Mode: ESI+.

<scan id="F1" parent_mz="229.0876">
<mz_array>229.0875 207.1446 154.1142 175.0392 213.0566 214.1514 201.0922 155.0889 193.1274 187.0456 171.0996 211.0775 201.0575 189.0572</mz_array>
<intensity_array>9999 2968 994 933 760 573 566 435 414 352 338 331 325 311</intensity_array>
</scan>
The ion is C14H13O3+. This scan alone may not settle the call. Retention time: 8.5 min.

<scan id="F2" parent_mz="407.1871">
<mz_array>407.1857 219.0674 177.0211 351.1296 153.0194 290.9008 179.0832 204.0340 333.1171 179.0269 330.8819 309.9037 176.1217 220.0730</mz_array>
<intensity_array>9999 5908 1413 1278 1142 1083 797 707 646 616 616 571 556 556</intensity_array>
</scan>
Best ion formula, uncertain: C25H27O5+. This scan alone may not settle the call. Retention time: 8.5 min.

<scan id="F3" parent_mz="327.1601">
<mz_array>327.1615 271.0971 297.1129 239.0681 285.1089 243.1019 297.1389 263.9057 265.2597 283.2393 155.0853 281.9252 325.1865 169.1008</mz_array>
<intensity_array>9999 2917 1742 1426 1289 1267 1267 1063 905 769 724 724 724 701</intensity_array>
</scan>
Best ion formula, uncertain: C20H23O4+. Retention time: 8.5 min.

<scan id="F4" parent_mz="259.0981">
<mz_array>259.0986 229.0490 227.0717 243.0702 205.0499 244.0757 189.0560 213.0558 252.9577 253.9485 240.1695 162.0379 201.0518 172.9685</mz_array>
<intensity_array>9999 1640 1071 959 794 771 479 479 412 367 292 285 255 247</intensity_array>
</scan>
Best ion formula, uncertain: C15H15O4+. Retention time: 8.6 min.

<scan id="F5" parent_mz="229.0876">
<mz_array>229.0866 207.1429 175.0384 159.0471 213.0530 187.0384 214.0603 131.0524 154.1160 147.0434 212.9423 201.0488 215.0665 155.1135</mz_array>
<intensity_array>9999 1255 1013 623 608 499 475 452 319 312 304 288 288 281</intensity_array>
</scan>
The ion is C14H13O3+. This scan alone may not settle the call. Retention time: 8.6 min.

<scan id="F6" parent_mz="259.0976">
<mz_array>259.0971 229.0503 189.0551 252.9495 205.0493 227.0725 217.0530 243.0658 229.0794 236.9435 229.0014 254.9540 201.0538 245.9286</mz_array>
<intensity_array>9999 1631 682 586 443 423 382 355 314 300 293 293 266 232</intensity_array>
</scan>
Best ion formula, uncertain: C15H15O4+. Retention time: 8.6 min.

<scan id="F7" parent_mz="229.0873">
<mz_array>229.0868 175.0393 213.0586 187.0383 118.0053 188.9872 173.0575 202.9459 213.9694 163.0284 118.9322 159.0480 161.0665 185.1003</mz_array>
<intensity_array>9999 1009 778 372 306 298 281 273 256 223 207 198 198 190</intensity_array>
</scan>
The ion is C14H13O3+. This scan alone may not settle the call. Retention time: 8.6 min.

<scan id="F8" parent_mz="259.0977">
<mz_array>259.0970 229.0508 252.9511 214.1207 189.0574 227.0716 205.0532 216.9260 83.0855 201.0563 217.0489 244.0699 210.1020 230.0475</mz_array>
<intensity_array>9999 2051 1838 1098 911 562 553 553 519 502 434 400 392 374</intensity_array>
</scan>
Best ion formula, uncertain: C15H15O4+. Retention time: 8.6 min.

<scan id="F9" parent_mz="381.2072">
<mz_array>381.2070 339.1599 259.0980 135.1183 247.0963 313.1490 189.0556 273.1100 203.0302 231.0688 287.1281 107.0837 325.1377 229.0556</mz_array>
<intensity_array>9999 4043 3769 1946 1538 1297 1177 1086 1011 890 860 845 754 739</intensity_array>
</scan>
Best ion formula, uncertain: C24H29O4+. This scan alone may not settle the call. Retention time: 8.6 min.

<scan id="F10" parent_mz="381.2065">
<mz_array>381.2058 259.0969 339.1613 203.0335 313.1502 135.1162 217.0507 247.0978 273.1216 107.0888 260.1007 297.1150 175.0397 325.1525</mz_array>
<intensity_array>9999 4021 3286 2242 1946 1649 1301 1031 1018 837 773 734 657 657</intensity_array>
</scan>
Likely formula C24H28O4 ([M+H]+, ion C24H29O4+). Likely class: Coumarins and derivatives. This scan alone may not settle the call. Estimated probability 0.81. Retention time: 8.6 min.
Peaks:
381.2058 = precursor
339.1613 = C21H23O4+
259.0969 = C15H15O4+
247.0978 = C14H15O4+
217.0507 = C12H9O4+
203.0335 = C11H7O4+
175.0397 = C10H7O3+
135.1162 = C10H15+
Ranked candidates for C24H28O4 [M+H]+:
Ponfolin, C=CC(C)(C)Oc1c2c(c(C(C)(C)C=C)c3oc(=O)ccc13)OC(C)(C)C=C2: 0.39
Clausarin, C=CC(C)(C)c1cc2c(O)c3c(c(C(C)(C)C=C)c2oc1=O)OC(C)(C)C=C3: 0.05
none of these: 0.56

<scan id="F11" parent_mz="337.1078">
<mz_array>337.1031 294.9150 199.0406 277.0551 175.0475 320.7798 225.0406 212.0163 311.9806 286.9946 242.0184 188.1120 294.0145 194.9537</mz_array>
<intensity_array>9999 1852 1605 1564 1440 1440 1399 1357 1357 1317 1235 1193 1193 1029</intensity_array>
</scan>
Best ion formula, uncertain: C18H18NaO5+. This scan alone may not settle the call. Retention time: 8.9 min.

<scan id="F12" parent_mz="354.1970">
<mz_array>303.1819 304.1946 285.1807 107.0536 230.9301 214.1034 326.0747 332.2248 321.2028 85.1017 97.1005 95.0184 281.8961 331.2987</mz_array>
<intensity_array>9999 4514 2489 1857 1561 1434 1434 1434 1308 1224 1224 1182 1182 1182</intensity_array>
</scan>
Low-mass fragments fit 97.1005 C7H13+, 85.1017 C6H13+. No formula scored well. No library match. Retention time: 9.0 min.

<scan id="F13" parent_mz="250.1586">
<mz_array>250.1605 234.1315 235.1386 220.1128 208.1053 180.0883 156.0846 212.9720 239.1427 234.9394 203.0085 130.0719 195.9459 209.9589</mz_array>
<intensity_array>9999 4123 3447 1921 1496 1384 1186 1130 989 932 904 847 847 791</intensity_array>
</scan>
Best ion formula, uncertain: C18H20N+. Some main peaks are unassigned, so the spectrum may be mixed. Retention time: 9.0 min.

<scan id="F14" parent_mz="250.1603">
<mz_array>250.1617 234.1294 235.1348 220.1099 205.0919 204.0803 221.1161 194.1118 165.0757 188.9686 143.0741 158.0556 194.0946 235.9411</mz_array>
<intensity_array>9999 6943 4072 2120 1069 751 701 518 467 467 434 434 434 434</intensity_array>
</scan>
Candidate ion formulas, none certain: C18H20N+ 0.86. Top candidate: [M+H]+ of C18H19N. If C18H20N+: peaks explained: 234.1294 C17H16N+, 220.1099 C16H14N+, 194.0946 C14H12N+. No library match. Retention time: 9.0 min.

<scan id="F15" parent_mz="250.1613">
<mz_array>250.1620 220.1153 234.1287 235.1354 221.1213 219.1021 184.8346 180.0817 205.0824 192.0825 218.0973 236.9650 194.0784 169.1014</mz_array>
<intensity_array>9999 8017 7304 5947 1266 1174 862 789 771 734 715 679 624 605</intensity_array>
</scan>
Low-mass fragments fit 169.1014 C13H13+. No formula scored well. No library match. Retention time: 9.1 min.

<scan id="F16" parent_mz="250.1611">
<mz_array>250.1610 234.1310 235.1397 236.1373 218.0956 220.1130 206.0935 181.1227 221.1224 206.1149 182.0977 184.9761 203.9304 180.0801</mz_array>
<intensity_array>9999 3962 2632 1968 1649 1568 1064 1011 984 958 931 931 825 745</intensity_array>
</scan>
The ion is C18H20N+. This scan alone may not settle the call. Some main peaks are unassigned, so the spectrum may be mixed. Retention time: 9.1 min.

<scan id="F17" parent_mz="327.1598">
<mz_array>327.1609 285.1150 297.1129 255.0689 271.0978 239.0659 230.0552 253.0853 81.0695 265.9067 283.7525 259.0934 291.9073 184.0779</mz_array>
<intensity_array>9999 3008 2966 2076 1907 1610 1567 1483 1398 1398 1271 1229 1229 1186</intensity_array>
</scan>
Likely formula C20H22O4 ([M+H]+, ion C20H23O4+). Some main peaks are unassigned, so the spectrum may be mixed. Retention time: 9.1 min.

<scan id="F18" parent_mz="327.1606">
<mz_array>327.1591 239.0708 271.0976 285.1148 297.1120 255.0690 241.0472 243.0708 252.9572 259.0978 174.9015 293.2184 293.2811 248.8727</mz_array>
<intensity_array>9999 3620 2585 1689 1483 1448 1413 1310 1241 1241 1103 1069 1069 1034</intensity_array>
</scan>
Best ion formula, uncertain: C20H23O4+. Retention time: 9.1 min.

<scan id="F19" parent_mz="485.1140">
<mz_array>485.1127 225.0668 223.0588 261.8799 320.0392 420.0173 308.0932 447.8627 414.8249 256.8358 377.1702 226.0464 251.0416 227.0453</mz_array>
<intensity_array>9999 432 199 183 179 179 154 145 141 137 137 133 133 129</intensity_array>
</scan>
Best ion formula, uncertain: C23H21F3N2NaO3S+. Another ion of the same compound would help confirm this. Retention time: 9.1 min.

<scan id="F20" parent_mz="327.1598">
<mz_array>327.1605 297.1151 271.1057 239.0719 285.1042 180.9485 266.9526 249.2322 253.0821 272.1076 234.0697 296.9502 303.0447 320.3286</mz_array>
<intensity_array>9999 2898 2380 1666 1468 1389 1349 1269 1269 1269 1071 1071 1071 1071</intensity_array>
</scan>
The ion is C20H23O4+. This scan alone may not settle the call. Some main peaks are unassigned, so the spectrum may be mixed. Retention time: 9.1 min.

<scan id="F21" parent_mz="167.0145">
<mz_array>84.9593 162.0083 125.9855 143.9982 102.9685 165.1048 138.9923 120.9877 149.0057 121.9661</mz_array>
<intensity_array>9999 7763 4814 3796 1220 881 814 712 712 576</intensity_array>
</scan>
Likely manganese adduct ion: MnC6H10NO+. Estimated probability 0.63. Retention time: 9.1 min.

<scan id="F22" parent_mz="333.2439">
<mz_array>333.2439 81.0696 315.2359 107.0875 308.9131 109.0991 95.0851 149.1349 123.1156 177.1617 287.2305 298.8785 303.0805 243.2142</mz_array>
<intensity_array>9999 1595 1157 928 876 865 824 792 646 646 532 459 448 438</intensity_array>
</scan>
Best ion formula, uncertain: C21H33O3+. Retention time: 9.1 min.

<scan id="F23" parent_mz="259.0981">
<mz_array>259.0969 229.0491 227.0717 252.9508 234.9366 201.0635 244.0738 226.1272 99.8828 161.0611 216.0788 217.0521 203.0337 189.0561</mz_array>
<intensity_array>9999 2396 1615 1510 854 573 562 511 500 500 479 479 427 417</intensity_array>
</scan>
The ion is C15H15O4+. This scan alone may not settle the call. Retention time: 9.1 min.

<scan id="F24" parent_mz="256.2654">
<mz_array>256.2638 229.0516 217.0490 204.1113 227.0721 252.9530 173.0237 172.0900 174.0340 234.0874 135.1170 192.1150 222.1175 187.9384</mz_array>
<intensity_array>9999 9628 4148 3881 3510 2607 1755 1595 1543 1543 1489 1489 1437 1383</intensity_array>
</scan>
Best ion formula, uncertain: C16H34NO+. This scan alone may not settle the call. Some main peaks are unassigned, so the spectrum may be mixed. Retention time: 9.2 min.

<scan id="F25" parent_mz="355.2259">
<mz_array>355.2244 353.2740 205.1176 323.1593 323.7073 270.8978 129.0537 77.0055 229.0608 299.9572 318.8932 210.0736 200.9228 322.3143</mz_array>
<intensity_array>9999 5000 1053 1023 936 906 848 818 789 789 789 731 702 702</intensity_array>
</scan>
The ion is C21H32NaO3+. Another ion of the same compound would help confirm this. Retention time: 9.2 min.

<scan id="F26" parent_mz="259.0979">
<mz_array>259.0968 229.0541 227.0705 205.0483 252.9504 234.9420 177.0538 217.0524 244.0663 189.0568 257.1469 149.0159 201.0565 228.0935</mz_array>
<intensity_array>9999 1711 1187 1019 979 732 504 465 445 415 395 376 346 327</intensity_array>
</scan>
The ion is C15H15O4+. This scan alone may not settle the call. Retention time: 9.2 min.

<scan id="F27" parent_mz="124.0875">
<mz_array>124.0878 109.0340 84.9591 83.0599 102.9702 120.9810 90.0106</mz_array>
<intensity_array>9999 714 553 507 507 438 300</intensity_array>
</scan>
Best ion formula, uncertain: C6H10N3+. This scan alone may not settle the call. Retention time: 9.3 min.

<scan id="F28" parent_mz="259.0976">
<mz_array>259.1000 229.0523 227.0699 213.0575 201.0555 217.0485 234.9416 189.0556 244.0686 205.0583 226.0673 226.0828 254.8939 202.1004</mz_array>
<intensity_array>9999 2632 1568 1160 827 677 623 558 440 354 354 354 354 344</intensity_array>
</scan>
Precursor loses CH4O to 227.0699. No formula scored well. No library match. Retention time: 9.3 min.

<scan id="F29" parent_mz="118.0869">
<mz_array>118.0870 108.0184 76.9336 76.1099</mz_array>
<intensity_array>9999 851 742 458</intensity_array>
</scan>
Best ion formula, uncertain: C5H12NO2+. Retention time: 9.4 min.

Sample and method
Organism or sample type: Citrus sinensis
Mass spectrometer: maXis 4G
Preparation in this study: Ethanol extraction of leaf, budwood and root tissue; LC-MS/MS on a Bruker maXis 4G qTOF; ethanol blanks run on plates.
Disease rating: 3.5
Health: Sick
Strain: Hamlin scion
Material: Budwood
Genotype: rootstock Swingle
Setting: orchard grove
Extract: ethanol
Data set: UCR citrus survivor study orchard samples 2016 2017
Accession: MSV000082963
